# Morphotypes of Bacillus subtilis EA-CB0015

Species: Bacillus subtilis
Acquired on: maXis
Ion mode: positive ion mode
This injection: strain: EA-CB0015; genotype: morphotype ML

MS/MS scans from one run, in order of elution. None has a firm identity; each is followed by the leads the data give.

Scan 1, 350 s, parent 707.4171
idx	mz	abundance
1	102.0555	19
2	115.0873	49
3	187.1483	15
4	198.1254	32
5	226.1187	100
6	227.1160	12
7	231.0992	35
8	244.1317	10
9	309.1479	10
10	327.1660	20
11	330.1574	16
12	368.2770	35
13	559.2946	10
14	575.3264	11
Small ions: 115.0873 C5H11N2O+, 102.0555 C4H8NO2+.

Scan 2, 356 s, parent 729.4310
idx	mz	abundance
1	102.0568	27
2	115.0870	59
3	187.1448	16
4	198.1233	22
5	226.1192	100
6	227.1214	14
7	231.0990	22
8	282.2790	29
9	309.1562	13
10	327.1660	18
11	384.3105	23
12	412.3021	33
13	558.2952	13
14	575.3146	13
Small ions: 115.0870 C5H11N2O+.

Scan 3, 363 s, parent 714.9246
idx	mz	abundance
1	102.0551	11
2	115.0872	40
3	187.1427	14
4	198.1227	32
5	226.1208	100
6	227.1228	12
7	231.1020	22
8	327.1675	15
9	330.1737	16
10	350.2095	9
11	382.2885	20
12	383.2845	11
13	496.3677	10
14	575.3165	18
Small ions: 115.0872 C5H11N2O+, 102.0551 C4H8NO2+.

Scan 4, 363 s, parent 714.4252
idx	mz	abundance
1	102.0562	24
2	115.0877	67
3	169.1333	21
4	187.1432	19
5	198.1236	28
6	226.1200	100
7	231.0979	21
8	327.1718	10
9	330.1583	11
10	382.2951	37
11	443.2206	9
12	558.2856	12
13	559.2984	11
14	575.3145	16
Small ions: 115.0877 C5H11N2O+, 102.0562 C4H8NO2+.

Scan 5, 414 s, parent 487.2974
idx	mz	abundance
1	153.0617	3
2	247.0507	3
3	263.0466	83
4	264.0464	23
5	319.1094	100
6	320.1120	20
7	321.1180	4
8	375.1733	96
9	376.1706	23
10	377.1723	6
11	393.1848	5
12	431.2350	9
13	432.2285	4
[M+H]+ of C29H43O4P; best candidate, uncertain: CC(C)(C)c1cc2c(c(C(C)(C)C)c1)OP(=O)(O)Oc1c(cc(C(C)(C)C)cc1C(C)(C)C)C2. This scan alone may not settle the call.
Ranked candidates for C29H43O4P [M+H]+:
  CC(C)(C)c1cc2c(c(C(C)(C)C)c1)OP(=O)(O)Oc1c(cc(C(C)(C)C)cc1C(C)(C)C)C2: 0.53
  other: 0.47

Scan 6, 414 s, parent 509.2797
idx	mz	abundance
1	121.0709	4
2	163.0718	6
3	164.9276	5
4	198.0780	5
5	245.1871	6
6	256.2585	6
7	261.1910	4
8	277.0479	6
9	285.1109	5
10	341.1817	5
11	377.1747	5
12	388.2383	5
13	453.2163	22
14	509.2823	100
Losses from the precursor: C4H8 to 453.2163. Best ion formula, uncertain: C29H43NaO4P+. Another ion of the same compound would help confirm this.

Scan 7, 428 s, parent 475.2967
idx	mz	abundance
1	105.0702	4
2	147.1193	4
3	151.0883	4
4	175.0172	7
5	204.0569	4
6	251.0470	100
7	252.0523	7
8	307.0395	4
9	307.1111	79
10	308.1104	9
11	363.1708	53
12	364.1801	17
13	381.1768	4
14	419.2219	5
Peaks explained: 363.1708 C20H28O4P+, 307.1111 C16H20O4P+, 251.0470 C12H12O4P+. C28H44O4P+; most likely C28H43O4P as [M+H]+. No structure assigned. Likely class: Organic phosphoric acids and derivatives.
Ranked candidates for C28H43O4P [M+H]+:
  bis(2,4-ditert-butylphenyl) hydrogen phosphate, CC(C)(C)c1ccc(OP(=O)(O)Oc2ccc(C(C)(C)C)cc2C(C)(C)C)c(C(C)(C)C)c1: 0.30
  bis(2,6-ditert-butylphenyl) hydrogen phosphate, CC(C)(C)c1cccc(C(C)(C)C)c1OP(=O)(O)Oc1c(C(C)(C)C)cccc1C(C)(C)C: 0.07
  CC(C)(C)CC(C)(C)c1ccc(OP(=O)(O)Oc2ccc(C(C)(C)CC(C)(C)C)cc2)cc1: 0.04
  bis(3,5-ditert-butylphenyl) hydrogen phosphate, CC(C)(C)c1cc(OP(=O)(O)Oc2cc(C(C)(C)C)cc(C(C)(C)C)c2)cc(C(C)(C)C)c1: 0.03
  other: 0.56

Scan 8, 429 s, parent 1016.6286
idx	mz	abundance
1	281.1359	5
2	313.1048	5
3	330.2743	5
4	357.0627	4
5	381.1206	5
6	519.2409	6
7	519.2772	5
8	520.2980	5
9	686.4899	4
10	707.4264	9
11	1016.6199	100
Tentatively Lipopeptide NO, CC(C)CCCCCCC1CC(=O)NC(CCC(=O)O)C(=O)NC(CC(C)C)C(=O)NC(CC(C)C)C(=O)NC(C(C)C)C(=O)NC(CC(=O)O)C(=O)NC(CC(C)C)C(=O)NC(CC(C)C)C(=O)O1 or a related isomer (C50H87N7O13, [M+Na]+). Another ion of the same compound would help confirm this.

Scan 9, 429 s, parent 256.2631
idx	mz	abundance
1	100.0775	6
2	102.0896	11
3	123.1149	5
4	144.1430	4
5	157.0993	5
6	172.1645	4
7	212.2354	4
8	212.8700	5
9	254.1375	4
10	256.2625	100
Best ion formula, uncertain: C16H34NO+. This scan alone may not settle the call.

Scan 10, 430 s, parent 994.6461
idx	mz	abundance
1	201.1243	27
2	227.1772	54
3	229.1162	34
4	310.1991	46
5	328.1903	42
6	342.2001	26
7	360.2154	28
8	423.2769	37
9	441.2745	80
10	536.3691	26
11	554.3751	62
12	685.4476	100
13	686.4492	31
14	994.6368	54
Tentatively Lipopeptide NO, CC(C)CCCCCCC1CC(=O)NC(CCC(=O)O)C(=O)NC(CC(C)C)C(=O)NC(CC(C)C)C(=O)NC(C(C)C)C(=O)NC(CC(=O)O)C(=O)NC(CC(C)C)C(=O)NC(CC(C)C)C(=O)O1 or a related isomer (C50H87N7O13, [M+H]+).
Ranked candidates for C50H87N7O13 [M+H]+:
  Lipopeptide NO, CC(C)CCCCCCC1CC(=O)NC(CCC(=O)O)C(=O)NC(CC(C)C)C(=O)NC(CC(C)C)C(=O)NC(C(C)C)C(=O)NC(CC(=O)O)C(=O)NC(CC(C)C)C(=O)NC(CC(C)C)C(=O)O1: 0.07
  CCCCCCCCCC1CC(=O)NC(CCC(=O)O)C(=O)NC(CC(C)C)C(=O)NC(CC(C)C)C(=O)NC(C(C)C)C(=O)NC(CC(=O)O)C(=O)NC(CC(C)C)C(=O)NC(CC(C)C)C(=O)O1: 0.03
  other: 0.90

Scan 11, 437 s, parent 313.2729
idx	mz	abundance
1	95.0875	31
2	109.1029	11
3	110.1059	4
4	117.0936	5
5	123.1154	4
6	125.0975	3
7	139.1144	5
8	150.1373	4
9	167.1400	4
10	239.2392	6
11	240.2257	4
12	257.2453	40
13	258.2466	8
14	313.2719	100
Assigned ions: 239.2392 C16H31O+, 109.1029 C8H13+. Best ion formula, uncertain: C19H37O3+.

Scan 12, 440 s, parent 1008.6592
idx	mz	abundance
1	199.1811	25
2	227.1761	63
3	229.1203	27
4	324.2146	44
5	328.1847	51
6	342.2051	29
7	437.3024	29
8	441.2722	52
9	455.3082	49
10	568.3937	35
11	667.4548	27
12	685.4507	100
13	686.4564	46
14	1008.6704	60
Peaks explained: 227.1761 C12H23N2O2+, 199.1811 C11H23N2O+. Likely Surfactin A, CC(C)CCCCCCCC1CC(=O)NC(CCC(=O)O)C(=O)NC(CC(C)C)C(=O)NC(CC(C)C)C(=O)NC(C(C)C)C(=O)NC(CC(=O)O)C(=O)NC(CC(C)C)C(=O)NC(CC(C)C)C(=O)O1 or a close isomer (C51H89N7O13, [M+H]+). Likely class: Peptidomimetics.
Ranked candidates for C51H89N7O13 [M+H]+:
  Surfactin A, CC(C)CCCCCCCC1CC(=O)NC(CCC(=O)O)C(=O)NC(CC(C)C)C(=O)NC(CC(C)C)C(=O)NC(C(C)C)C(=O)NC(CC(=O)O)C(=O)NC(CC(C)C)C(=O)NC(CC(C)C)C(=O)O1: 0.13
  CCC(C)CCCCCCC1CC(=O)NC(CCC(=O)O)C(=O)NC(CC(C)C)C(=O)NC(CC(C)C)C(=O)NC(C(C)C)C(=O)NC(CC(=O)O)C(=O)NC(CC(C)C)C(=O)NC(CC(C)C)C(=O)O1: 0.07
  CCC(C)C1NC(=O)C(CC(C)C)NC(=O)C(CC(=O)O)NC(=O)C(C(C)C)NC(=O)C(CC(C)C)NC(=O)C(CC(C)C)NC(=O)C(CCC(=O)O)NC(=O)CC(CCCCCCCC(C)C)OC1=O: 0.05
  other: 0.75

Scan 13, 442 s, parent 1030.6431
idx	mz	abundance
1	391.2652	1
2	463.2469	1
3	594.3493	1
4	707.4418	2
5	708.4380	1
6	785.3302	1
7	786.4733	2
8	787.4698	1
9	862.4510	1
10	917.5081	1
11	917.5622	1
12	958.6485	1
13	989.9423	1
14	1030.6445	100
Best ion formula, uncertain: C51H89N7NaO13+.
Ranked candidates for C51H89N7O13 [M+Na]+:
  Surfactin A, CC(C)CCCCCCCC1CC(=O)NC(CCC(=O)O)C(=O)NC(CC(C)C)C(=O)NC(CC(C)C)C(=O)NC(C(C)C)C(=O)NC(CC(=O)O)C(=O)NC(CC(C)C)C(=O)NC(CC(C)C)C(=O)O1: 0.10
  CCC(C)CCCCCCC1CC(=O)NC(CCC(=O)O)C(=O)NC(CC(C)C)C(=O)NC(CC(C)C)C(=O)NC(C(C)C)C(=O)NC(CC(=O)O)C(=O)NC(CC(C)C)C(=O)NC(CC(C)C)C(=O)O1: 0.03
  other: 0.87

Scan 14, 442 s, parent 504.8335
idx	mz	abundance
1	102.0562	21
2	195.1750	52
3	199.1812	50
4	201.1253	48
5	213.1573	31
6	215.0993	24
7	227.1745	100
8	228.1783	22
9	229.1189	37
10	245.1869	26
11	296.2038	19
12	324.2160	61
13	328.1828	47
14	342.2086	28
Small ions: 102.0562 C4H8NO2+.

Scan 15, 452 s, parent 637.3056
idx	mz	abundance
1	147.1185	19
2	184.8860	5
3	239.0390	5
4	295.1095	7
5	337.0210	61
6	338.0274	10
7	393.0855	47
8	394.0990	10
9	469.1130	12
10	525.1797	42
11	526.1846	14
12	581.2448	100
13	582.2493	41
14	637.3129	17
Losses from the precursor: C4H8 to 581.2448. Peaks explained: 581.2448 C29H43O8P2+, 525.1797 C25H35O8P2+, 393.0855 C15H23O8P2+, 147.1185 C11H15+. Best ion formula, uncertain: C33H51O8P2+.
Ranked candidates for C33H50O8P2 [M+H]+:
  CC(C)(C)c1ccc(OP2(=O)OCC3(CO2)COP(=O)(Oc2ccc(C(C)(C)C)cc2C(C)(C)C)OC3)c(C(C)(C)C)c1: 0.47
  other: 0.53

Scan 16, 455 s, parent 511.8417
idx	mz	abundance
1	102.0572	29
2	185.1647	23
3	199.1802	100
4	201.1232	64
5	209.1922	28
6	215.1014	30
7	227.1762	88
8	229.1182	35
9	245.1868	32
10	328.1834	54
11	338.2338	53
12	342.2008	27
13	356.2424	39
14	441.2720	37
No confident match or formula.

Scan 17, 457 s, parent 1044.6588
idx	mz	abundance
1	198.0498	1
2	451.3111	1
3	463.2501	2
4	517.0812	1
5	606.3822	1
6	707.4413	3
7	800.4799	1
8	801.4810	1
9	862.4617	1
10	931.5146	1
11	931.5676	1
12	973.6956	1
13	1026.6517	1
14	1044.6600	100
Losses from the precursor: H2O to 1026.6517. Assigned ions: 1026.6517 C52H89N7NaO12+, 862.4617 C39H65N7NaO13+. Likely Surfactin B, CC(C)CCCCCCCCC1CC(=O)NC(CCC(=O)O)C(=O)NC(CC(C)C)C(=O)NC(CC(C)C)C(=O)NC(C(C)C)C(=O)NC(CC(=O)O)C(=O)NC(CC(C)C)C(=O)NC(CC(C)C)C(=O)O1 or a close isomer (C52H91N7O13, [M+Na]+).
Ranked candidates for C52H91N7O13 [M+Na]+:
  Surfactin B, CC(C)CCCCCCCCC1CC(=O)NC(CCC(=O)O)C(=O)NC(CC(C)C)C(=O)NC(CC(C)C)C(=O)NC(C(C)C)C(=O)NC(CC(=O)O)C(=O)NC(CC(C)C)C(=O)NC(CC(C)C)C(=O)O1: 0.25
  Surfactin, CCCCCCCCCCCC1CC(=O)NC(CCC(=O)O)C(=O)NC(CC(C)C)C(=O)NC(CC(C)C)C(=O)NC(C(C)C)C(=O)NC(CC(=O)O)C(=O)NC(CC(C)C)C(=O)NC(CC(C)C)C(=O)O1: 0.07
  other: 0.68

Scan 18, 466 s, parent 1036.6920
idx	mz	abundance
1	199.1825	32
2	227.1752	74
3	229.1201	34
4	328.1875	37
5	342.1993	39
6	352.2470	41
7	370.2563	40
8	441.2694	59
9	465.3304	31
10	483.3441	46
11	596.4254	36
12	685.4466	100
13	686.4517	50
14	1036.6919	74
Main product ions: 227.1752 C12H23N2O2+, 199.1825 C11H23N2O+. C53H94N7O13+; most likely C53H93N7O13 as [M+H]+. No structure assigned.
Ranked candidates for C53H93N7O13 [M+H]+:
  Surfactin C, CC(C)CCCCCCCCCC1CC(O)=NC(CCC(=O)O)C(O)=NC(CC(C)C)C(O)=NC(CC(C)C)C(O)=NC(C(C)C)C(O)=NC(CC(=O)O)C(O)=NC(CC(C)C)C(O)=NC(CC(C)C)C(=O)O1: 0.11
  CCCCCCCCCCCCC1CC(=O)NC(CCC(=O)O)C(=O)NC(CC(C)C)C(=O)NC(CC(C)C)C(=O)NC(C(C)C)C(=O)NC(CC(=O)O)C(=O)NC(CC(C)C)C(=O)NC(CC(C)C)C(=O)O1: 0.11
  CCC(C)CCCCCCCCC1CC(O)=NC(CCC(=O)O)C(O)=NC(CC(C)C)C(O)=NC(CC(C)C)C(O)=NC(C(C)C)C(O)=NC(CC(=O)O)C(O)=NC(CC(C)C)C(O)=NC(CC(C)C)C(=O)O1: 0.06
  CC(C)CCCCCCCCCCC1OC(=O)C(CC(C)C)NC(=O)C(CC(C)C)NC(=O)C(CC(=O)O)NC(=O)C(C(C)C)NC(=O)C(CC(C)C)NC(=O)C(CC(C)C)NC(=O)C(CCC(=O)O)NC1=O: 0.04
  other: 0.68

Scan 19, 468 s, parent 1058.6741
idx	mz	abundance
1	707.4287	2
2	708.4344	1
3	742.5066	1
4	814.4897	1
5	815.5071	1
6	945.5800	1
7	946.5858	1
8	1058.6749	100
Tentatively CCCCCCCCCCCCCC1CC(=O)NC(CCC(=O)O)C(=O)NC(C(C)C)C(=O)NC(CC(C)C)C(=O)NC(C(C)C)C(=O)NC(CC(=O)O)C(=O)NC(CC(C)C)C(=O)NC(CC(C)C)C(=O)O1 or a related isomer (C53H93N7O13, [M+Na]+).

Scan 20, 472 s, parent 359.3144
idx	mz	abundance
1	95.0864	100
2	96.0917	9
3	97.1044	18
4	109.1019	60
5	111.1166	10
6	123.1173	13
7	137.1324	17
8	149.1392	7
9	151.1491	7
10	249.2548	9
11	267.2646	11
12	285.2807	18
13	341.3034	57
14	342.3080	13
Losses from the precursor: H2O to 341.3034. Peaks explained: 341.3034 C21H41O3+, 285.2807 C18H37O2+, 109.1019 C8H13+, 95.0864 C7H11+. Likely the lipid MG 18:0 (C21H42O4, [M+H]+).

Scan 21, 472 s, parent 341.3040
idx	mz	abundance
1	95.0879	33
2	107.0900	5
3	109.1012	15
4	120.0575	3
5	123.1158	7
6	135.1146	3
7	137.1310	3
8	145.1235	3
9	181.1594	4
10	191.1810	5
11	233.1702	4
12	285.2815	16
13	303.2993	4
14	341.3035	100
Peaks explained: 285.2815 C18H37O2+, 181.1594 C12H21O+, 123.1158 C9H15+, 109.1012 C8H13+. Best ion formula, uncertain: C21H41O3+.

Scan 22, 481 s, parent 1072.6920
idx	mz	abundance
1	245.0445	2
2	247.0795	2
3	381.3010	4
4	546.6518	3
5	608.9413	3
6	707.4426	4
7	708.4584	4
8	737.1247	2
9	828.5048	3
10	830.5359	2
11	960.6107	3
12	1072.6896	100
C54H95N7NaO13+; most likely C54H95N7O13 as [M+Na]+. No structure assigned. This scan alone may not settle the call.

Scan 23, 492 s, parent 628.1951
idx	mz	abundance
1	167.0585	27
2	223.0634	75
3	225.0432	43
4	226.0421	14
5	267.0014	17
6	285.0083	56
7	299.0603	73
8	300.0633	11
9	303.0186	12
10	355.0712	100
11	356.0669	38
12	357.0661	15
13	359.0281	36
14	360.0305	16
Reads as siloxane background ion.

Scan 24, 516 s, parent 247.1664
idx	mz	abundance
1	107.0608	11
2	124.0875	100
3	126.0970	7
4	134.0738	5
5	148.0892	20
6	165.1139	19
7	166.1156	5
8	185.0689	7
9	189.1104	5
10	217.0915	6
Best ion formula, uncertain: C12H19N6+. The call may need more than this one scan.

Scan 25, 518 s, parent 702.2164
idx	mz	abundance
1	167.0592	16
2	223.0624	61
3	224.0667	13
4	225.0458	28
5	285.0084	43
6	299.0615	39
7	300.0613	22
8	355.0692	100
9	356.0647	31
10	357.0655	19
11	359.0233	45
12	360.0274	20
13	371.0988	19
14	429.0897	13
Reads as siloxane background ion.

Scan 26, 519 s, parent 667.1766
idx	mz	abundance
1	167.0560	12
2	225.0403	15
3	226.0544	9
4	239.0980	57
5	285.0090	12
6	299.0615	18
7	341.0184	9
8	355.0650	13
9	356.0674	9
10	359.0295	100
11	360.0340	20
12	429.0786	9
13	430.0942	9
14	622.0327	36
Reads as siloxane background ion. This scan alone may not settle the call.

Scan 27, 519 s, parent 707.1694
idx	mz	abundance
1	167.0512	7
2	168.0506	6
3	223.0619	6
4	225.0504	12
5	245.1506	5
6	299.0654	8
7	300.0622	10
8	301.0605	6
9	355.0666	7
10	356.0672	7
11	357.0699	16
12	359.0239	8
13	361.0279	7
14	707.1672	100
Reads as siloxane background ion. This scan alone may not settle the call.

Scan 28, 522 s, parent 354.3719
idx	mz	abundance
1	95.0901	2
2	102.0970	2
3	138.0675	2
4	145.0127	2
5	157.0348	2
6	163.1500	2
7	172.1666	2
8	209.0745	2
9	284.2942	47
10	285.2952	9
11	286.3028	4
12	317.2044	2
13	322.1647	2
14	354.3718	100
C23H48NO+; most likely C23H47NO as [M+H]+. No structure assigned.
Ranked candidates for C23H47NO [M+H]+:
  amylamine-C18:0, CCCCCCCCCCCCCCCCCC(=O)NCCCCC: 0.11
  other: 0.89

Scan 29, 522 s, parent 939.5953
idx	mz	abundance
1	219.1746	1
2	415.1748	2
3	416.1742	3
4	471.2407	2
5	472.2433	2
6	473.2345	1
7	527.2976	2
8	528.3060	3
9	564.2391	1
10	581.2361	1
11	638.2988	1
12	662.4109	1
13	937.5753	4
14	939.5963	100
Best ion formula, uncertain: C56H84NaO10+.
Ranked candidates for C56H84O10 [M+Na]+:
  CC(C)(C)c1cc(CCC(=O)OCC(CO)(COC(=O)CCc2cc(C(C)(C)C)c(O)c(C(C)(C)C)c2)COC(=O)CCc2cc(C(C)(C)C)c(O)c(C(C)(C)C)c2)cc(C(C)(C)C)c1O: 0.38
  other: 0.62
